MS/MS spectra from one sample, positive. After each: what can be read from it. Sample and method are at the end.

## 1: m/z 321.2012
Major: m/z 204.123 [C9H18NO4+], 85.029 [C4H5O2+]
Minor: m/z 60.081 [C3H10N+], 145.049 [C6H9O4+], 158.922, 144.102
Identity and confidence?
Ion formula probably C14H29N2O6+. tR 23 s.

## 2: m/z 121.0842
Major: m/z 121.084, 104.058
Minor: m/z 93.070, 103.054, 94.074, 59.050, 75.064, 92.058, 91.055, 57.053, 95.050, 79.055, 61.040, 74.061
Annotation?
Composition C8H10N+; not identified further. What was isolated is the M+1 isotope of that ion. tR 41 s.

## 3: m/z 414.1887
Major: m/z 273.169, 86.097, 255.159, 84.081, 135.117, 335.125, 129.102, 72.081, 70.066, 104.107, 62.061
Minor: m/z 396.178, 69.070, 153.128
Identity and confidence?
Ranked ion formulas (unconfirmed): C16H33NO9P+ 0.77. The first would be C16H32NO9P as [M+H]+. Under C16H33NO9P+: fragment formulas: 396.178 C16H31NO8P+, 335.125 C14H24O7P+, 273.169 C14H25O5+, 255.159 C14H23O4+, 153.128 C10H17O+, 135.117 C10H15+, 104.107 C5H14NO+, 86.097 C5H12N+, 84.081 C5H10N+, 72.081 C4H10N+, 70.066 C4H8N+, 69.070 C5H9+, 62.061 C2H8NO+. tR 143 s.

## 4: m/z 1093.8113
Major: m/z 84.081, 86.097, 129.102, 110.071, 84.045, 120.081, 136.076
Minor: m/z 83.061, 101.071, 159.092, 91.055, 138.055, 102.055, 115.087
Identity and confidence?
Small ions: 159.092 C10H11N2+, 138.055 C7H8NO2+, 120.081 C8H10N+, 115.087 C5H11N2O+, 110.071 C5H8N3+, 102.055 C4H8NO2+, 101.071 C4H9N2O+, 91.055 C7H7+, 86.097 C5H12N+, 84.081 C5H10N+, 84.045 C4H6NO+, 83.061 C4H7N2+. Commonly read as 120.081 (phenylalanine immonium), 110.071 (histidine immonium), 86.097 (leucine or isoleucine immonium), though other structures fit. tR 144 s.

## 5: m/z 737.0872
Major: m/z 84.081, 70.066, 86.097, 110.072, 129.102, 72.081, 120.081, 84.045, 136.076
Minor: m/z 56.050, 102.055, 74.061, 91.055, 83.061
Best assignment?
Small ions: 120.081 C8H10N+, 110.072 C5H8N3+, 102.055 C4H8NO2+, 91.055 C7H7+, 86.097 C5H12N+, 84.081 C5H10N+, 84.045 C4H6NO+, 83.061 C4H7N2+, 74.061 C3H8NO+, 72.081 C4H10N+, 70.066 C4H8N+, 56.050 C3H6N+. Commonly read as 120.081 (phenylalanine immonium), 110.072 (histidine immonium), 86.097 (leucine or isoleucine immonium), though other structures fit. tR 144 s.

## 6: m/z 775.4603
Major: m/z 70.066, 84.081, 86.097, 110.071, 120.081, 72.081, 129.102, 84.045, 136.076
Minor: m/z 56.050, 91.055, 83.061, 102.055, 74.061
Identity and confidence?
Small ions: 120.081 C8H10N+, 110.071 C5H8N3+, 102.055 C4H8NO2+, 91.055 C7H7+, 86.097 C5H12N+, 84.081 C5H10N+, 84.045 C4H6NO+, 83.061 C4H7N2+, 74.061 C3H8NO+, 72.081 C4H10N+, 70.066 C4H8N+, 56.050 C3H6N+. Commonly read as 120.081 (phenylalanine immonium), 110.071 (histidine immonium), 86.097 (leucine or isoleucine immonium), though other structures fit. tR 145 s.

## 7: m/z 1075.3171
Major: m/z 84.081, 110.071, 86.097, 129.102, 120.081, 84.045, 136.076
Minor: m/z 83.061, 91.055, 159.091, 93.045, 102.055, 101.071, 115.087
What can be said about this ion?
Small ions: 159.091 C10H11N2+, 120.081 C8H10N+, 115.087 C5H11N2O+, 110.071 C5H8N3+, 102.055 C4H8NO2+, 101.071 C4H9N2O+, 93.045 C5H5N2+, 91.055 C7H7+, 86.097 C5H12N+, 84.081 C5H10N+, 84.045 C4H6NO+, 83.061 C4H7N2+. Commonly read as 120.081 (phenylalanine immonium), 110.071 (histidine immonium), 86.097 (leucine or isoleucine immonium), though other structures fit. tR 146 s.

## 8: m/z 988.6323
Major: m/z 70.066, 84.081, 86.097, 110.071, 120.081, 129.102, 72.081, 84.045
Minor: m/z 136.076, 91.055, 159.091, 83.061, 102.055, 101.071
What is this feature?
Small ions: 159.091 C10H11N2+, 120.081 C8H10N+, 110.071 C5H8N3+, 102.055 C4H8NO2+, 101.071 C4H9N2O+, 91.055 C7H7+, 86.097 C5H12N+, 84.081 C5H10N+, 84.045 C4H6NO+, 83.061 C4H7N2+, 72.081 C4H10N+, 70.066 C4H8N+. Commonly read as 120.081 (phenylalanine immonium), 110.071 (histidine immonium), 86.097 (leucine or isoleucine immonium), though other structures fit. tR 148 s.

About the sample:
Species: Golden Syrian hamster
Acquired on: Q Exactive Plus
This injection: material: liver; health: infected with Leishmania donovani; treatment: antibiotics; method: C8 column, positive mode, Q Exactive Plus
Title: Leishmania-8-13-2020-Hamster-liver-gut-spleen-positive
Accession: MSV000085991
